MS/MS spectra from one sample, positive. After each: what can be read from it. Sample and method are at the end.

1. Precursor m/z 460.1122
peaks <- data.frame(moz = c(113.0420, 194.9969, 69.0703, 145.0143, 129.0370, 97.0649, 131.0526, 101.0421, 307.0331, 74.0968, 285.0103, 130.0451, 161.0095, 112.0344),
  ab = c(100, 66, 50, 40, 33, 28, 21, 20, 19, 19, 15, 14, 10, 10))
By mass alone: 97.0649 C6H9O+, 74.0968 C4H12N+, 69.0703 C5H9+. Formula: undetermined. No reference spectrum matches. Observed at 543 s.

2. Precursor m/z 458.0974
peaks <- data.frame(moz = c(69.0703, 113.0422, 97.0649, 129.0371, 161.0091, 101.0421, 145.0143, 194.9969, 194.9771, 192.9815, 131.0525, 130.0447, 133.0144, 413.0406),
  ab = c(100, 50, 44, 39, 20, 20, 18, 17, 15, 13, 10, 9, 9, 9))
By mass alone: 97.0649 C6H9O+, 69.0703 C5H9+. Formula: undetermined. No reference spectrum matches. Observed at 544 s.

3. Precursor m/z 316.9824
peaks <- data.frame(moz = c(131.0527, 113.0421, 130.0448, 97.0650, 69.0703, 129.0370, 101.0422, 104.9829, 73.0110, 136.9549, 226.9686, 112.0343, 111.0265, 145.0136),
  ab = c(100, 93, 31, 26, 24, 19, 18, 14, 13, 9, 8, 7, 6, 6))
By mass alone: 145.0136 C5H5O5+, 97.0650 C6H9O+, 69.0703 C5H9+. Candidate ion formulas, none certain: C10H15KO3PS2+, score 0.08. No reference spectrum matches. Observed at 545 s.

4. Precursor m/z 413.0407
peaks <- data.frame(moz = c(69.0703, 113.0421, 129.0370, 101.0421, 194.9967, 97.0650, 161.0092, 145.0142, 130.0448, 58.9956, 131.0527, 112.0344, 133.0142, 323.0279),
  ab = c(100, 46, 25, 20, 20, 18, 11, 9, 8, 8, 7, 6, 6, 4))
By mass alone: 97.0650 C6H9O+, 69.0703 C5H9+. Formula: undetermined. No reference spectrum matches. Observed at 546 s.

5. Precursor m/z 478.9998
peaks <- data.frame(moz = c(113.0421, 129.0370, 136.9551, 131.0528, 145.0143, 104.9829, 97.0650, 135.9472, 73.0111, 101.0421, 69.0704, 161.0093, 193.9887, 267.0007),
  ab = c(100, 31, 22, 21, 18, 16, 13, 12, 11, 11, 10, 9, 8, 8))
By mass alone: 97.0650 C6H9O+, 69.0704 C5H9+. Formula: undetermined. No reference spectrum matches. Observed at 546 s.

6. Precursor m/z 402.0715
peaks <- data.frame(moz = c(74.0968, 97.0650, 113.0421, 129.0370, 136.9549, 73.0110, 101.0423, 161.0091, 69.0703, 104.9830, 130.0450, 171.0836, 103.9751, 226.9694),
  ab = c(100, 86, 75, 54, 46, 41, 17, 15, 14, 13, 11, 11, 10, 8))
By mass alone: 97.0650 C6H9O+, 74.0968 C4H12N+, 69.0703 C5H9+. Formula: undetermined. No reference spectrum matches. Observed at 547 s.

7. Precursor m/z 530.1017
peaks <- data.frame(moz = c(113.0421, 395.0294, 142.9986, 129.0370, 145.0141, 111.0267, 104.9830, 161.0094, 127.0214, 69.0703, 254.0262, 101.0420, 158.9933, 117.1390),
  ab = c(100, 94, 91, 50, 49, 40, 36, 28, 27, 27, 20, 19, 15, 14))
By mass alone: 145.0141 C5H5O5+, 117.1390 C6H17N2+, 69.0703 C5H9+. Formula: undetermined. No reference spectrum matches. Observed at 549 s.

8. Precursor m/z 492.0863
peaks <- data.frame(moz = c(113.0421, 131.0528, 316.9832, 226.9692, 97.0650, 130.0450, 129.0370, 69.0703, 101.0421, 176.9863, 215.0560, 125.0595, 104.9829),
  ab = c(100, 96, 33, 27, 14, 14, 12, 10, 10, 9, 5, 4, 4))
By mass alone: 97.0650 C6H9O+, 69.0703 C5H9+. Formula: undetermined. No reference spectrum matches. Observed at 549 s.

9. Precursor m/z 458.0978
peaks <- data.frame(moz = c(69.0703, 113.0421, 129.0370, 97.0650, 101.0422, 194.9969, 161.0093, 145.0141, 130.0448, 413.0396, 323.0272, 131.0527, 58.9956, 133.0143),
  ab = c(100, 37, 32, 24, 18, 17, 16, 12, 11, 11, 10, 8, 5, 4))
Precursor loses C2H7N to 413.0396. By mass alone: 97.0650 C6H9O+, 69.0703 C5H9+. Formula: undetermined. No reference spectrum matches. Observed at 549 s.

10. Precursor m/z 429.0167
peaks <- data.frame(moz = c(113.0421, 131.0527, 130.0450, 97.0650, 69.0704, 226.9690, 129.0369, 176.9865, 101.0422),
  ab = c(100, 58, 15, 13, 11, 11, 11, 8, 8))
Candidate ion formulas, none certain: C14H13N4O8S2+, score 0.71. If right, neutral C14H12N4O8S2, [M+H]+. Assuming C14H13N4O8S2+: peaks explained: 129.0369 C6H9OS+, 113.0421 C6H9S+, 97.0650 C6H9O+. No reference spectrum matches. Observed at 550 s.

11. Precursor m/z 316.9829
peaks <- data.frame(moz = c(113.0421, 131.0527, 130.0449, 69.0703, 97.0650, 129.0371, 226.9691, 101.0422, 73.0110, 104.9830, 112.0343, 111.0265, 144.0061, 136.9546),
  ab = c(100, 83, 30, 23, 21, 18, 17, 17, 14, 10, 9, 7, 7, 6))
By mass alone: 97.0650 C6H9O+, 69.0703 C5H9+. Candidate ion formulas, none certain: C10H15KO3PS2+, score 0.08. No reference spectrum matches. Observed at 551 s.

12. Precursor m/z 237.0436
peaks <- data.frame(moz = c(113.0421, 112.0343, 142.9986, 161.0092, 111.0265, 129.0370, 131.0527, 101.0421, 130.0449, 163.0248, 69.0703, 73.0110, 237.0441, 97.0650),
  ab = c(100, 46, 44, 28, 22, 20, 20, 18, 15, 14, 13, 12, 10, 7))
Ion formula probably C9H17OS3+. A better scan would help confirm this. Estimated probability 0.85. Observed at 551 s.
Assigned peaks: 237.0441 C9H17OS3+ precursor; 163.0248 C6H11OS2+ (C3H6S lost); 161.0092 C6H9OS2+ (C3H8S lost); 142.9986 C6H7S2+ (C3H10OS lost); 131.0527 C6H11OS+; 129.0370 C6H9OS+; 113.0421 C6H9S+; 111.0265 C6H7S+; 101.0421 C5H9S+; 97.0650 C6H9O+; 73.0110 C3H5S+; 69.0703 C5H9+
Chance of each structure for C9H16OS3 [M+H]+: 1-Propenyl 1-(1-propenylsulfinyl)propyl disulfide, CC=CSSC(CC)[S+]([O-])C=CC 0.29; something else 0.71

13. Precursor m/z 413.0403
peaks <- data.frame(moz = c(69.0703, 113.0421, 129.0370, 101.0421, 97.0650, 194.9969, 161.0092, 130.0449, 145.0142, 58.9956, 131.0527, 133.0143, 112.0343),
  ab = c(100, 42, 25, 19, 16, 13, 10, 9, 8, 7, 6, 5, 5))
By mass alone: 97.0650 C6H9O+, 69.0703 C5H9+. Candidate ion formulas, none certain: C14H13N4O9S+, score 0.15. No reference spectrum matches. Observed at 552 s.

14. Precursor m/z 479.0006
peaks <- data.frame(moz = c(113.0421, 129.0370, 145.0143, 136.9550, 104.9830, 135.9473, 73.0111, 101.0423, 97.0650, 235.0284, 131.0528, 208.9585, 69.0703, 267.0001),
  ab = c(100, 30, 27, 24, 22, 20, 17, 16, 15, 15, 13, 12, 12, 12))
By mass alone: 97.0650 C6H9O+, 69.0703 C5H9+. Formula: undetermined. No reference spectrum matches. Observed at 553 s.

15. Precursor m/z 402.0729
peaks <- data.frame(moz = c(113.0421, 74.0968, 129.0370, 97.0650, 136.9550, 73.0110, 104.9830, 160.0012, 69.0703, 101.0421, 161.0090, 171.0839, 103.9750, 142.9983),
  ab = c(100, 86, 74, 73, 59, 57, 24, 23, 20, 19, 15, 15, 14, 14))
By mass alone: 142.9983 C5H3O5+, 97.0650 C6H9O+, 74.0968 C4H12N+, 69.0703 C5H9+. Candidate ion formulas, none certain: C22H16N3OS2+, score 0.43. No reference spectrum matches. Observed at 553 s.

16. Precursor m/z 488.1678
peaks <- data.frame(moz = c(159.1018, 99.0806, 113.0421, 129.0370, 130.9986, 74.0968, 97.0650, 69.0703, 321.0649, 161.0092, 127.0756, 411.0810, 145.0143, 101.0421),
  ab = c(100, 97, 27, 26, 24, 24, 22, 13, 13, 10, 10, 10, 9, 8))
By mass alone: 159.1018 C8H15O3+, 127.0756 C7H11O2+, 99.0806 C6H11O+, 97.0650 C6H9O+, 74.0968 C4H12N+, 69.0703 C5H9+. Candidate ion formulas, none certain: C24H30N3O4S2+, score 0.24. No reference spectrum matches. Observed at 553 s.

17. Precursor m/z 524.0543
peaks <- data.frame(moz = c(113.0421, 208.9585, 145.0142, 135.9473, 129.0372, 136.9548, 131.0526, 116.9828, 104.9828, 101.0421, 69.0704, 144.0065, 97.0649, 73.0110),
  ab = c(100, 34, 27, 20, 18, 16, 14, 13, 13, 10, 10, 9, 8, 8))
By mass alone: 97.0649 C6H9O+, 69.0704 C5H9+. Formula: undetermined. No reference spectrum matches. Observed at 554 s.

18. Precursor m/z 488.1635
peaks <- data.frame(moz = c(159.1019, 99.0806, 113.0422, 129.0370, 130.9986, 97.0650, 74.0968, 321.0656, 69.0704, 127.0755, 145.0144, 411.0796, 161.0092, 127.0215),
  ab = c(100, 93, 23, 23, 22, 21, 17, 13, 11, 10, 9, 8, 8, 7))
By mass alone: 159.1019 C8H15O3+, 127.0755 C7H11O2+, 99.0806 C6H11O+, 97.0650 C6H9O+, 74.0968 C4H12N+, 69.0704 C5H9+. Formula: undetermined. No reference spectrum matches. Observed at 554 s.

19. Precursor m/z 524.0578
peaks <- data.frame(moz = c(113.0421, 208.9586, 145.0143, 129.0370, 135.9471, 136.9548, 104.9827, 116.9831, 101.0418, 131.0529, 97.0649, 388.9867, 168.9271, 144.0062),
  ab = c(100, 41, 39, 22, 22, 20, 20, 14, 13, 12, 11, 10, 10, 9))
By mass alone: 97.0649 C6H9O+. Formula: undetermined. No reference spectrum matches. Observed at 554 s.

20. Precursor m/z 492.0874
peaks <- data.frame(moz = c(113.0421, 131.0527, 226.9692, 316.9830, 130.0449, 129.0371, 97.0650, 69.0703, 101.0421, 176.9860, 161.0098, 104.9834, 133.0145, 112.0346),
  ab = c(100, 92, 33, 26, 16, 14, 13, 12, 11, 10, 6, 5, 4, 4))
By mass alone: 97.0650 C6H9O+, 69.0703 C5H9+. Formula: undetermined. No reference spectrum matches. Observed at 554 s.

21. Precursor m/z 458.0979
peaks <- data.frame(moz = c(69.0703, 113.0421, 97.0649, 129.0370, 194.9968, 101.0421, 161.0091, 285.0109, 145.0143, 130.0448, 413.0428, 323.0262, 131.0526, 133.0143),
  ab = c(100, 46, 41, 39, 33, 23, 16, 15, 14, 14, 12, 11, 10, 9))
By mass alone: 97.0649 C6H9O+, 69.0703 C5H9+. Formula: undetermined. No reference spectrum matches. Observed at 555 s.

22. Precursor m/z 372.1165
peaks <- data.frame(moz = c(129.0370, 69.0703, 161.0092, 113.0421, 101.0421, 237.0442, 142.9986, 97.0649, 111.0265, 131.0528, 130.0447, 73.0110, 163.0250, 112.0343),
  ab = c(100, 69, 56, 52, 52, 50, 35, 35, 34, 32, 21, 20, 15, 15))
By mass alone: 97.0649 C6H9O+, 69.0703 C5H9+. Formula: undetermined. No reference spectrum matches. Observed at 556 s.

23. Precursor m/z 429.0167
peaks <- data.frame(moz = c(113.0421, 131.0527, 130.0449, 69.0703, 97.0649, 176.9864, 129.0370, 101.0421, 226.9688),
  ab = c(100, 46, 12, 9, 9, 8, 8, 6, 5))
Candidate ion formulas, none certain: C14H13N4O8S2+, score 0.71. If right, neutral C14H12N4O8S2, [M+H]+. Assuming C14H13N4O8S2+: assigned ions: 129.0370 C6H9OS+, 113.0421 C6H9S+, 97.0649 C6H9O+. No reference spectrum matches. Observed at 556 s.

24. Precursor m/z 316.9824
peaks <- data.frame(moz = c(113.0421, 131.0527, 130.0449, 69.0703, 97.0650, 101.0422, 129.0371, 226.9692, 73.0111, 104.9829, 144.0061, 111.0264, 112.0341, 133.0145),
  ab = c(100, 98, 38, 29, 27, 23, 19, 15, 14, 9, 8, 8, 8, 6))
By mass alone: 97.0650 C6H9O+, 69.0703 C5H9+. Candidate ion formulas, none certain: C10H15KO3PS2+, score 0.08. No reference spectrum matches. Observed at 556 s.

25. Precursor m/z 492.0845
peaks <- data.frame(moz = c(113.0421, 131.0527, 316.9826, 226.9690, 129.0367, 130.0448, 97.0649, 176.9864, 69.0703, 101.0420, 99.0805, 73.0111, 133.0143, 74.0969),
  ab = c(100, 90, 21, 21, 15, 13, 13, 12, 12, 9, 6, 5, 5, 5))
By mass alone: 99.0805 C6H11O+, 97.0649 C6H9O+, 69.0703 C5H9+. Formula: undetermined. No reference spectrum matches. Observed at 556 s.

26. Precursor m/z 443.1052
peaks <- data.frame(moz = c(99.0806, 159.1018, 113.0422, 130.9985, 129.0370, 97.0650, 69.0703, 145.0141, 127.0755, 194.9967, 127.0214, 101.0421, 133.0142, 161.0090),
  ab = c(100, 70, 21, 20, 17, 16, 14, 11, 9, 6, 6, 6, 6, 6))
By mass alone: 159.1018 C8H15O3+, 127.0755 C7H11O2+, 99.0806 C6H11O+, 97.0650 C6H9O+, 69.0703 C5H9+. Candidate ion formulas, none certain: C17H23N4O6S2+, score 0.34. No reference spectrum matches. Observed at 557 s.

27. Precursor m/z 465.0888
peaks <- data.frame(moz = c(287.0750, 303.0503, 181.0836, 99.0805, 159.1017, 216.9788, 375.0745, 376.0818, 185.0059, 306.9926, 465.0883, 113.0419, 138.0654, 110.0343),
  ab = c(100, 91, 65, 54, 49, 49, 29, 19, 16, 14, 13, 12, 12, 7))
By mass alone: 159.1017 C8H15O3+, 110.0343 C4H4N3O+, 99.0805 C6H11O+. Formula: undetermined. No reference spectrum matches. Observed at 557 s.

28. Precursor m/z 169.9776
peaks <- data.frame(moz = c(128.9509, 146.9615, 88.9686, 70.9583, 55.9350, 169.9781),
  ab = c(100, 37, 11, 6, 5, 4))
Reads as inorganic or metal-containing ion. Estimated probability 0.80. Observed at 557 s.

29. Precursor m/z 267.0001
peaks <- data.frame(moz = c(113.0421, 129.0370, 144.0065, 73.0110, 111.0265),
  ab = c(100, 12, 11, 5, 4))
Candidate ion formulas, none certain: C10H13Cl2O2S+, score 0.08. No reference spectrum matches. Observed at 558 s.

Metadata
Acquired on: Q Exactive
This injection: extract: methanol-water 1:1; method: reverse phase C18, positive ESI, Q Exactive; material: Onions
Project: Burger ingredients common human diet
Tags: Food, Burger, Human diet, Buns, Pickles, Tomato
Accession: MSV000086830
